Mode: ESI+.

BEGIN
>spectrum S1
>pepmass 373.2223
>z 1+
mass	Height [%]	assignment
135.116	100	C10H15+
109.101	68	C8H13+
193.158	53	C13H21O+
175.148	51	C13H19+
119.085	22	C9H11+
137.096	21	C9H13O+
133.101	19	C10H13+
95.085	19	C7H11+
151.148	16	C11H19+
149.132	11	C11H17+
151.111	11	C10H15O+
121.101	10	C9H13+
107.085	10	C8H11+
123.080	10	C8H11O+
211.169	9	C13H23O2+
123.116	7	C9H15+
153.127	6	C10H17O+
109.064	6	C7H9O+
81.070	5	C6H9+
105.070	4	C8H9+
165.163	4	C12H21+
83.049	4
139.111	4
99.080	3
93.069	3
83.085	3
201.055	2
85.028	2
111.080	2
97.101	2
113.096	1
85.065	1
95.049	1
125.096	1
147.116	1
137.059	1
END
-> Likely formula C19H32O7 ([M+H]+, ion C19H33O7+). Likely class: Fatty Acyls. Estimated probability 0.97. Observed at 9.8 min.
Structure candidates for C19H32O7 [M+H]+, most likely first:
- CC1=CC(=O)CC(C)(C)C1CCC(C)OC1OC(CO)C(O)C(O)C1O (0.12)
- other (0.88)

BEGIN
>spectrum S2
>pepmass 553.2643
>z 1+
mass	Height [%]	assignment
147.044	100	C9H7O2+
137.059	17	C8H9O2+
169.049	15	C8H9O4+
191.143	13	C13H19O+
149.096	12	C10H13O+
209.154	9	C13H21O2+
119.049	8	C8H7O+
173.133	7
121.101	5	C9H13+
163.148	5	C12H19+
149.060	5	C9H9O2+
434.118	5
487.686	5
151.113	4
371.110	4
END
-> Ion formula probably C28H41O11+. Estimated probability 0.73. Observed at 9.8 min.

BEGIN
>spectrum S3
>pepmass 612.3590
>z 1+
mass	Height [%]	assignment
346.295	100
328.284	89	C19H38NO3+
364.306	66	C19H42NO5+
127.039	11	C6H7O3+
310.274	10
612.358	6	precursor
104.070	6	C4H10NO2+
85.028	6	C4H5O2+
568.377	5
346.344	5
109.028	5	C6H5O2+
406.934	3
568.942	3
275.037	3
403.417	3
346.256	2
END
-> Likely formula C28H53NO13 ([M+H]+, ion C28H54NO13+). Estimated probability 0.86. Observed at 9.9 min.

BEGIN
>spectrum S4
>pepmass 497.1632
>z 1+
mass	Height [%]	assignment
497.164	100	precursor
437.143	15	C21H25O10+ loss of H5NaO2
357.116	15
213.073	6	C8H14NaO5+
367.098	5	C15H20NaO9+
191.142	4	C13H19O+
END
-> Likely formula C21H30O12 ([M+Na]+, ion C21H30NaO12+). A better scan would help confirm this. Estimated probability 0.92. Observed at 9.9 min.

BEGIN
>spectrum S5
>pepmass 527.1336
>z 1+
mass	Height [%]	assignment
255.065	100	C15H11O4+
281.081	96	C17H13O4+
384.099	37
383.091	16
271.060	15
509.123	12
401.101	6	C24H17O6+
441.210	5
273.106	5
255.043	3
END
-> Likely formula C30H22O9 ([M+H]+, ion C30H23O9+). Estimated probability 0.73. Observed at 10.0 min.

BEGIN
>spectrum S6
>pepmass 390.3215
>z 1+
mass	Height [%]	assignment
102.091	100	C5H12NO+
296.259	12
278.249	12
336.290	9	C21H38NO2+ loss of 3 H2O
174.149	8	C9H20NO2+
260.238	6
161.050	5
156.138	5	C9H18NO+
135.103	4
142.008	4
END
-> Likely formula C21H43NO5 ([M+H]+, ion C21H44NO5+). Estimated probability 0.80. Observed at 10.0 min.

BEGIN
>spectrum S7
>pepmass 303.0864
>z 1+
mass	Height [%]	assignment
151.039	100	C8H7O3+
227.107	12
149.060	9	C9H9O2+
243.138	6
215.143	6
268.791	5
END
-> Likely formula C16H14O6 ([M+H]+, ion C16H15O6+). Estimated probability 0.80. Observed at 10.0 min.

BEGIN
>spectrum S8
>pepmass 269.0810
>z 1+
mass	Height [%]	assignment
269.081	100	precursor
254.057	26	C15H10O4+•
226.062	19	C14H10O3+•
123.080	1
127.949	1
145.935	1
END
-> Likely formula C16H12O4 ([M+H]+, ion C16H13O4+). Likely class: Flavonoids. Estimated probability 0.89. Observed at 10.1 min.
Structure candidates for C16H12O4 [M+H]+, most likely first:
- Trigraecum, COc1cc2c(=O)cc(-c3ccccc3)oc2cc1O (0.06)
- 4'-Hydroxy-3'-Methoxyflavone, COc1cc(-c2cc(=O)c3ccccc3o2)ccc1O (0.05)
- Tectochrysin, COc1cc(O)c2c(=O)cc(-c3ccccc3)oc2c1 (0.03)
- other (0.86)

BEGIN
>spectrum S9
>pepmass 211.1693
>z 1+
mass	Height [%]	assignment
109.101	100	C8H13+
135.117	50	C10H15+ loss of C3H8O2
107.086	38	C8H11+
95.086	35	C7H11+
119.086	32
81.070	26	C6H9+
151.112	23	C10H15O+ loss of C3H8O
123.081	22	C8H11O+ loss of C5H12O
133.101	20	C10H13+ loss of C3H10O2
121.101	15	C9H13+ loss of C4H10O2
109.065	14	C7H9O+
93.070	12	C7H9+
123.117	12	C9H15+ loss of C4H8O2
105.070	11	C8H9+
137.096	11	C9H13O+ loss of C4H10O
83.049	9	C5H7O+
151.148	8	C11H19+ loss of C2H4O2
91.054	7	C7H7+
83.085	6	C6H11+
95.049	4
175.149	4
153.127	3
111.080	3
125.096	3
147.117	3
117.070	3
85.065	3
149.132	2
193.160	2
80.980	2
93.064	2
END
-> Likely formula C13H22O2 ([M+H]+, ion C13H23O2+). Estimated probability 0.81. Observed at 10.1 min.

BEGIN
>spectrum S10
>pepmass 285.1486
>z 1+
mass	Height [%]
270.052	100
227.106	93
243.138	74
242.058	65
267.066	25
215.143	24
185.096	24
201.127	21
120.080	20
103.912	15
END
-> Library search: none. Formula: undetermined. Losses from the precursor: C2H2O to 243.138. Fragments with one fitting formula: 120.080 C8H10N+. Commonly read as 120.080 (phenylalanine immonium), though other structures fit. Observed at 10.2 min.

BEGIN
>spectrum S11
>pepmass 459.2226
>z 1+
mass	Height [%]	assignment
135.117	100	C10H15+
175.148	70	C13H19+
109.101	68	C8H13+
193.159	66	C13H21O+
119.085	26	C9H11+
133.101	18	C10H13+
137.096	16	C9H13O+
211.170	15	C13H23O2+
151.148	15	C11H19+
95.085	14	C7H11+
107.085	10	C8H11+
149.132	10	C11H17+
123.080	9	C8H11O+
121.101	9	C9H13+
151.112	8	C10H15O+
165.164	6	C12H21+
81.070	6	C6H9+
123.117	5	C9H15+
127.039	4	C6H7O3+
109.065	4
85.028	4
153.128	4
83.049	3
139.112	3
93.070	3
99.080	3
105.070	3
109.028	2
111.080	2
113.096	2
159.029	2
83.085	2
97.028	2
97.101	2
105.018	1
85.065	1
END
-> Tentatively CC1=CC(=O)CC(C)(C)C1CCC(C)OC1OC(COC(=O)CC(=O)O)C(O)C(O)C1O or a related isomer (C22H34O10, [M+H]+). Likely class: Fatty Acyls. Estimated probability 0.69. Observed at 10.2 min.
Structure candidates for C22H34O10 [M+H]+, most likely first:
- CC1=CC(=O)CC(C)(C)C1CCC(C)OC1OC(COC(=O)CC(=O)O)C(O)C(O)C1O (0.69)
- other (0.31)

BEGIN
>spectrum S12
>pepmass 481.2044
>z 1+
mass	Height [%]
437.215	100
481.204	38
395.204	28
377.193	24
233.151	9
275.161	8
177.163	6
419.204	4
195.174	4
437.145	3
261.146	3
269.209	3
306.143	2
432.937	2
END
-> Likely formula C22H34O10 ([M+Na]+, ion C22H34NaO10+). Observed at 10.2 min.

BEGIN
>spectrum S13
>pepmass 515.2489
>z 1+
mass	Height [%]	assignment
191.143	100	C13H19O+
133.101	79	C10H13+
137.096	50	C9H13O+
353.229	26
127.038	14	C6H7O3+
173.132	13	C13H17+
177.053	12	C10H9O3+
107.085	11	C8H11+
145.050	10	C6H9O4+
103.038	9	C4H7O3+
135.080	9	C9H11O+
149.132	8	C11H17+
361.407	5
246.284	5
END
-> Likely formula C25H38O11 ([M+H]+, ion C25H39O11+). Estimated probability 0.85. Observed at 10.2 min.
Structure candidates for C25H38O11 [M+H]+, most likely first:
- CC1=CC(=O)CC(C)(C)C1C=CC(C)OC1OC(COC(=O)CC(C)(O)CC(=O)O)C(O)C(O)C1O (in silico) (0.09)
- CC1=CC(=O)CC(C)(C)C1C=CC(C)OC1OC(CO)C(O)C(OC(=O)CC(C)(O)CC(=O)O)C1O (in silico) (0.07)
- other (0.84)

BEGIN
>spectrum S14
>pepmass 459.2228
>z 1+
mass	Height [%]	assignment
135.116	100	C10H15+
193.158	78	C13H21O+
175.148	68	C13H19+
109.101	67	C8H13+
119.085	23	C9H11+
211.169	21	C13H23O2+
137.096	21	C9H13O+
133.101	20	C10H13+
151.148	18	C11H19+
95.085	16	C7H11+
123.080	12	C8H11O+
151.111	12	C10H15O+
121.101	11	C9H13+
107.085	11	C8H11+
149.132	9	C11H17+
123.116	7	C9H15+
165.163	6	C12H21+
83.049	6	C5H7O+
81.069	5	C6H9+
127.039	4	C6H7O3+
109.064	4	C7H9O+
153.127	4	C10H17O+
93.069	3
105.070	2
139.111	2
83.085	2
99.080	2
97.028	2
97.101	2
85.028	2
111.081	2
211.191	2
147.117	1
127.112	1
125.096	1
85.065	1
END
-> Tentatively CC1=CC(=O)CC(C)(C)C1CCC(C)OC1OC(COC(=O)CC(=O)O)C(O)C(O)C1O or a related isomer (C22H34O10, [M+H]+). Likely class: Fatty Acyls. Estimated probability 0.69. Observed at 10.2 min.
Structure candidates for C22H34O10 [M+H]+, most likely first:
- CC1=CC(=O)CC(C)(C)C1CCC(C)OC1OC(COC(=O)CC(=O)O)C(O)C(O)C1O (0.69)
- other (0.31)

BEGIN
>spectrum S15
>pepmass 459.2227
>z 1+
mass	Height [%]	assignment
135.116	100	C10H15+
193.158	88	C13H21O+
109.101	76	C8H13+
175.148	73	C13H19+
211.169	32	C13H23O2+
119.085	24	C9H11+
137.096	22	C9H13O+
151.148	20	C11H19+
133.101	20	C10H13+
95.085	17	C7H11+
151.111	12	C10H15O+
121.101	11	C9H13+
123.080	11	C8H11O+
107.085	10	C8H11+
149.132	10	C11H17+
123.117	7	C9H15+
165.164	6	C12H21+
81.070	5	C6H9+
109.064	5	C7H9O+
153.127	4	C10H17O+
127.039	4
83.049	4
139.111	3
105.070	3
99.080	3
85.028	3
93.070	3
83.085	2
111.080	2
85.064	2
109.028	2
113.096	2
97.028	2
159.029	2
127.112	1
105.018	1
END
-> Tentatively CC1=CC(=O)CC(C)(C)C1CCC(C)OC1OC(COC(=O)CC(=O)O)C(O)C(O)C1O or a related isomer (C22H34O10, [M+H]+). Likely class: Fatty Acyls. Estimated probability 0.69. Observed at 10.3 min.
Structure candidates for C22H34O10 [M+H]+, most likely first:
- CC1=CC(=O)CC(C)(C)C1CCC(C)OC1OC(COC(=O)CC(=O)O)C(O)C(O)C1O (0.69)
- other (0.31)

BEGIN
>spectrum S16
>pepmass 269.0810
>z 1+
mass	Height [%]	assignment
269.081	100	precursor
254.057	25	C15H10O4+•
226.062	19	C14H10O3+•
91.972	1
END
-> Likely formula C16H12O4 ([M+H]+, ion C16H13O4+). Estimated probability 0.81. Observed at 10.4 min.
Structure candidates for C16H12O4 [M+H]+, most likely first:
- Tectochrysin, COc1cc(O)c2c(=O)cc(-c3ccccc3)oc2c1 (0.27)
- 2-hydroxy-3-methoxy-1-methylanthracene-9,10-dione, COc1cc2c(c(C)c1O)C(=O)c1ccccc1C2=O (0.03)
- other (0.70)

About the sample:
Organism or sample type: Sorghum bicolor
Instrument: Orbitrap Fusion
Material: root
Method: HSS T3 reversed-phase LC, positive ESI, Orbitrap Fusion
Strain: accession PI56
Project: Sorghum Root Metabolomics
Keywords: Sorghum, root, plant
Accession: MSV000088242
